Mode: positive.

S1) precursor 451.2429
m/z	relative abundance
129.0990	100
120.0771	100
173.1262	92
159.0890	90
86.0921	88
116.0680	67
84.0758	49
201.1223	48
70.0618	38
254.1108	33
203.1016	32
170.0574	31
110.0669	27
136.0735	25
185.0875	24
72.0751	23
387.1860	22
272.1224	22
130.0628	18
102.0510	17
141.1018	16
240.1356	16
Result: Fragments with one fitting formula: 141.1018 C7H13N2O+. No confident formula. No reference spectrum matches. Retention time: 3.6 min.

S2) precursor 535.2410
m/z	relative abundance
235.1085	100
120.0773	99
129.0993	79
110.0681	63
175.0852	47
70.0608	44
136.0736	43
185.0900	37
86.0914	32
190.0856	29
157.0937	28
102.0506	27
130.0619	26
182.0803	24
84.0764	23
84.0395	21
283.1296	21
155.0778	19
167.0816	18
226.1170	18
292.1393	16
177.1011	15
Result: No confident formula. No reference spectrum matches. Retention time: 3.4 min.

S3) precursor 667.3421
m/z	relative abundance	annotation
230.1142	100	C10H12N7+
297.1573	45
325.1536	24	C19H21N2O3+
86.0921	22
70.0603	14
231.1160	14
120.0779	13
129.1006	11
110.0670	11
102.0515	7
213.0894	7	C14H13O2+
343.2027	7	C9H27N8O6+
201.1222	6	C9H17N2O3+
72.0747	6
422.2625	6	C22H36N3O5+
229.1524	6
215.1377	6	C10H19N2O3+
244.1656	5	C11H22N3O3+
263.1361	5	C10H15N8O+
298.1555	4
211.1414	4
136.0736	4
Result: Tentative composition C29H47N8O10+. Retention time: 3.6 min.

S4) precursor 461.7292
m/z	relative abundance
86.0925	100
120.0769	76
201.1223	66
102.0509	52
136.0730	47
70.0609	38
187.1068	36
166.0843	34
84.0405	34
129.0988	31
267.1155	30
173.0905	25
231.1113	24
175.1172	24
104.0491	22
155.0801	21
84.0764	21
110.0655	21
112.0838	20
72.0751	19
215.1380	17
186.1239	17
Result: Fragments with one fitting formula: 104.0491 C7H6N+. No confident formula. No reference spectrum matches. Retention time: 3.4 min.

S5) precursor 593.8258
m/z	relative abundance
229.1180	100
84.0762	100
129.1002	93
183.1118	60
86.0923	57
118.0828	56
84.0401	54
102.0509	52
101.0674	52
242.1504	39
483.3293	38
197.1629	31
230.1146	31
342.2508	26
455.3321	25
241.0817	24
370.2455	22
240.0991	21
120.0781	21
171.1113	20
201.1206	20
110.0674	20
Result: No confident formula. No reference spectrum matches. Retention time: 3.5 min.

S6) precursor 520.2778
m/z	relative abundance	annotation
279.1348	100	C17H17N3O+•
143.1157	46
171.1101	32
86.0915	29
70.0601	28
203.1011	23	C8H15N2O4+
120.0768	20
280.1383	17
110.0662	17
159.0909	15	C10H11N2+
350.1736	14	C22H24NO3+
136.0715	12
231.0960	10	C9H15N2O5+
129.0986	10
201.1218	9	C9H17N2O3+
141.1001	9
229.1528	9
229.1176	8	C10H17N2O4+
84.0404	8
242.1505	8
166.0840	8
182.0816	7
Result: Ion C25H38N5O7+, likely [M+H]+ of C25H37N5O7; structure open. Retention time: 3.5 min.

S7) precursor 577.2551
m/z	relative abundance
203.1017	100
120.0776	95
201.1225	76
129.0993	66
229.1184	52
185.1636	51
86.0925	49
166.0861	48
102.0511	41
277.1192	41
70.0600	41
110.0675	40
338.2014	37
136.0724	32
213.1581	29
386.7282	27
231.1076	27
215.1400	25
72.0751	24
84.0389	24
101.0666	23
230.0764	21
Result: No confident formula. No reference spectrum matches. Retention time: 3.5 min.

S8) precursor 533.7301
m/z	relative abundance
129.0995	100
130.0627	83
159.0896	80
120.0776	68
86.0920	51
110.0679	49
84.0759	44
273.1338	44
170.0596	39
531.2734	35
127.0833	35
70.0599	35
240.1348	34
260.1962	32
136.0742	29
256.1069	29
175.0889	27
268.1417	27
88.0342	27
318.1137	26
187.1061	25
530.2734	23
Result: No confident formula. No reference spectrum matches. Retention time: 3.5 min.

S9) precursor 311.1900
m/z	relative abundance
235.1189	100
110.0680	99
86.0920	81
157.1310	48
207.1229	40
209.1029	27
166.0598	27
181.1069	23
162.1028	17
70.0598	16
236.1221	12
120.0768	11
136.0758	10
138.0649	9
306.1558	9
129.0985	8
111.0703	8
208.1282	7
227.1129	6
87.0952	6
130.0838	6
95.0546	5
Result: Fragments with one fitting formula: 138.0649 C6H8N3O+. No confident formula. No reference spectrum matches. Retention time: 3.4 min.

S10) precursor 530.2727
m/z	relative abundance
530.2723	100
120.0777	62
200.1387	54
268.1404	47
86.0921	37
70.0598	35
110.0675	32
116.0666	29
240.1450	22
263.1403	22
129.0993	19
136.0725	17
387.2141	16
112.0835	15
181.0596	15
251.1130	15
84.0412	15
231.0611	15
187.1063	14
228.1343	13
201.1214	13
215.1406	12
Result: Tentative composition C27H41NNaO8+. This spectrum alone may not be enough to confirm it. Retention time: 3.6 min.

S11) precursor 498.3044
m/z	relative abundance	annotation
498.3038	100	C22H40N7O6+ (precursor)
86.0921	43
399.2360	36
268.1415	34
251.1142	27
129.0991	19
240.1434	16	C9H22NO6+
110.0670	16
112.0828	15
70.0601	14
120.0769	14
286.1511	13
136.0745	13
226.1169	12
209.0940	12	C13H11N3+•
231.1718	11	C14H21N3+•
115.0819	10
84.0397	10
201.1236	9	C9H17N2O3+
181.0961	7	C9H13N2O2+
269.1445	7
353.2295	7
Result: Ion C22H40N7O6+, likely [M+H]+ of C22H39N7O6; structure open. Retention time: 3.5 min.
Chance of each structure for C22H39N7O6 [M+H]+: CC(C)CC(NC(=O)C(CCCNC(=N)N)NC(=O)C1CCC(=O)N1)C(=O)NC(C(=O)O)C(C)C (in silico) (0.12); CCC(C)C(NC(=O)C(CCCNC(=N)N)NC(=O)C1CCC(=O)N1)C(=O)NC(C(=O)O)C(C)C (in silico) (0.05); not listed (0.83)

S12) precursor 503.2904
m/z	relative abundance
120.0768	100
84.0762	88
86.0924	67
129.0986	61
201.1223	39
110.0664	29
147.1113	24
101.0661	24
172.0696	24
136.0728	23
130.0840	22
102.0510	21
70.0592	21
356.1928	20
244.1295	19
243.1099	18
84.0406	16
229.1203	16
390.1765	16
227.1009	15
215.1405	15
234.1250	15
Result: No confident formula. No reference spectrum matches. Retention time: 3.6 min.

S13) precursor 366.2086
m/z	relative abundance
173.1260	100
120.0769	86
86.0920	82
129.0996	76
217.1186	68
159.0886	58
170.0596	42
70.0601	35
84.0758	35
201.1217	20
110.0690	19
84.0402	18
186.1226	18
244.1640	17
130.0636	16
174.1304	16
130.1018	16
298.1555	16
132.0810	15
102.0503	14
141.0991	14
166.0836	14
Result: Fragments with one fitting formula: 132.0810 C9H10N+. No confident formula. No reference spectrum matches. Retention time: 3.5 min.

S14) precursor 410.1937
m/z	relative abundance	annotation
201.1222	100	C9H17N2O3+
86.0921	36
136.0728	34
156.0993	17
129.0982	16
141.0994	14
182.0797	13	C9H12NO3+
251.1019	11	C12H15N2O4+
165.0529	10
84.0760	9
120.0775	9
183.1112	9
202.1246	8
110.0679	7
84.0387	7
70.0601	6
197.1264	6
102.0504	5
229.1174	5	C10H17N2O4+
123.0408	4
88.0345	4
184.0939	4
Result: [M+H]+ of C19H27N3O7; a weak lead is Leu-Asp-Tyr, CC(C)CC(N)C(=O)NC(CC(=O)O)C(=O)NC(Cc1ccc(O)cc1)C(=O)O or something close to it. A better scan would help confirm this. Retention time: 3.3 min.

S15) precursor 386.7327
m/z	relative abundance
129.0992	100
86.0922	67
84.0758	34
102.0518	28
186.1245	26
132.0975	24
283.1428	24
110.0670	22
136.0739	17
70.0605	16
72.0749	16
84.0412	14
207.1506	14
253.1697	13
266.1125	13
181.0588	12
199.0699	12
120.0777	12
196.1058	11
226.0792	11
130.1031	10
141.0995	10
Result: No confident formula. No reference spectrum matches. Retention time: 3.7 min.

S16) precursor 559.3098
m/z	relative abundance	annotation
201.1224	100	C9H17N2O3+
101.0669	27
229.1184	24
86.0924	15
357.1778	14	C17H27NO7+•
197.1278	12	C10H17N2O2+
84.0404	12
202.1259	11
313.1888	8
242.1502	7
225.1235	7	C11H17N2O3+
246.1453	7
214.1548	6	C10H20N3O2+
196.1432	6	C10H18N3O+
215.1411	6
120.0767	6
110.0670	5
358.1765	5
141.1014	5	C7H13N2O+
156.1018	5	C8H14NO2+
136.0729	4
224.1388	4	C11H18N3O2+
Result: Ion C24H43N6O9+, likely [M+H]+ of C24H42N6O9; structure open. Retention time: 3.6 min.
Chance of each structure for C24H42N6O9 [M+H]+: CC(C)CC(NC(=O)C(N)CC(=O)O)C(=O)NC(CCC(N)=O)C(=O)NC(CC(C)C)C(=O)NC(C)C(=O)O (in silico) (0.10); not listed (0.90)

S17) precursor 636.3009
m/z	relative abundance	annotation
201.1223	100	C9H17N2O3+
173.0908	57	C7H13N2O3+
101.0671	50
419.1609	37
145.0946	36
86.0923	33
247.0745	31	C17H11O2+
229.1171	25	C10H17N2O4+
357.1770	22
215.1382	21	C10H19N2O3+
104.0482	21	C7H6N+
187.1060	18
84.0400	18
328.1302	17	C18H14N7+
390.1763	17
202.1247	16
346.1432	16
129.1006	16
280.1302	16	C14H14N7+
243.1091	15
244.0927	15
230.0781	14	C9H8N7O+
Result: Ion C28H42N7O10+, likely [M+H]+ of C28H41N7O10; structure open. Retention time: 3.6 min.

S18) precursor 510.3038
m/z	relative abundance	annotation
110.0677	100
223.1540	65
251.1510	36	C14H21NO3+•
178.1307	24
136.0748	22
129.0988	19
86.0918	18
361.1999	16
510.3039	16	C23H40N7O6+ (precursor)
70.0606	15
243.1357	12
120.0751	10
224.1585	10
242.1496	10	C11H20N3O3+
197.1261	10
101.0668	9
244.1281	9	C10H18N3O4+
201.1225	9	C9H17N2O3+
116.0681	9
206.1269	9
132.0989	8
215.1385	8	C10H19N2O3+
Result: Ion C23H40N7O6+, likely [M+H]+ of C23H39N7O6; structure open. Retention time: 3.3 min.

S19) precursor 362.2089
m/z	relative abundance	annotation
215.1392	100	C10H19N2O3+
120.0782	50
201.1214	35
70.0599	27
86.0917	27
216.1414	11
129.0977	10
156.1003	7
217.1349	7
116.0680	6
110.0687	6
141.0982	6
202.1259	5
245.1261	5
169.1318	5
132.0983	5
121.0790	4
98.0564	4
159.0871	4
84.0757	3
118.0827	3
167.0847	3
Result: [M+H]+ of C19H27N3O4; a weak lead is Phe-Pro-Val, CC(C)C(NC(=O)C1CCCN1C(=O)C(N)Cc1ccccc1)C(=O)O or something close to it. Retention time: 3.6 min.
Chance of each structure for C19H27N3O4 [M+H]+: Phe-Pro-Val, CC(C)C(NC(=O)C1CCCN1C(=O)C(N)Cc1ccccc1)C(=O)O (0.60); not listed (0.40)

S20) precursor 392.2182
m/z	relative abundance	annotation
229.1543	100	C11H21N2O3+
136.0725	63
70.0596	38
120.0773	20
230.1563	14
86.0908	10
129.0986	9
84.0767	7
127.0844	7
102.0505	7
201.1210	6
175.0875	6
233.1251	6
72.0759	5
137.0764	5
247.1089	5
84.0397	5
116.0668	5
183.1511	5
132.0982	5
249.1232	5	C13H17N2O3+
110.0654	4
Result: [M+H]+ of C20H29N3O5; a weak lead is Tyr-Pro-Ile, CCC(C)C(NC(=O)C1CCCN1C(=O)C(N)Cc1ccc(O)cc1)C(=O)O or something close to it. Retention time: 3.4 min.
Chance of each structure for C20H29N3O5 [M+H]+: Tyr-Pro-Ile, CCC(C)C(NC(=O)C1CCCN1C(=O)C(N)Cc1ccc(O)cc1)C(=O)O (0.10); Tyr-Pro-Leu, CC(C)CC(NC(=O)C1CCCN1C(=O)C(N)Cc1ccc(O)cc1)C(=O)O (0.09); not listed (0.81)

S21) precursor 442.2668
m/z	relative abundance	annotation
229.1541	100	C11H21N2O3+
86.0925	97
215.1383	88	C10H19N2O3+
214.1182	73	C9H16N3O3+
70.0607	42
116.0670	36
72.0762	35
187.1063	35	C8H15N2O3+
201.1223	26	C9H17N2O3+
120.0776	25
136.0729	25
129.0982	23
186.1210	23
110.0687	19
200.1385	19	C9H18N3O2+
187.1431	17	C9H19N2O2+
216.1414	13
230.1574	12
84.0768	12
226.1554	11
115.0466	10
251.1054	9	C17H15O2+
Result: Ion C20H36N5O6+, likely [M+H]+ of C20H35N5O6; structure open. Retention time: 3.6 min.

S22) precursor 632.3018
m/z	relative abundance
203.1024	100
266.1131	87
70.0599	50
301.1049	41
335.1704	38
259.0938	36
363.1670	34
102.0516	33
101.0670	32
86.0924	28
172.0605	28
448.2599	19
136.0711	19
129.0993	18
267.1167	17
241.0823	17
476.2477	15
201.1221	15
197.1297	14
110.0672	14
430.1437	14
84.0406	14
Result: No confident formula. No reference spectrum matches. Retention time: 3.3 min.

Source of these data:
Source: Homo sapiens
Acquired on: maXis
Sample: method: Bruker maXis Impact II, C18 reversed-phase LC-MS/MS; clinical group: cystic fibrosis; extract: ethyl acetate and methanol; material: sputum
Project: Longitudinal CF Sputum Samples
Accession: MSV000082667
